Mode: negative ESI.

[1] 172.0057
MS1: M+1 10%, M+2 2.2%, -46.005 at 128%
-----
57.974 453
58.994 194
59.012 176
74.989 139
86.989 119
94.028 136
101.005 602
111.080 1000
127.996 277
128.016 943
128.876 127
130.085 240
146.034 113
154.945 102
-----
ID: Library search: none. No formula scored well. Losses from the precursor: CO2 to 128.016. Elutes at 530 s. Collision energy 30.

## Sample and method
Sample origin: Homo sapiens
Run details: material: colorectal cancer cells; genotype: wild type (negative control shRNA); strain: RKO; method: negative mode, HSS T3 reversed phase; time: 72 h pyruvate deprivation; treatment: nicotinamide 10 mM for 6 h, then pyruvate deprivation
Dataset: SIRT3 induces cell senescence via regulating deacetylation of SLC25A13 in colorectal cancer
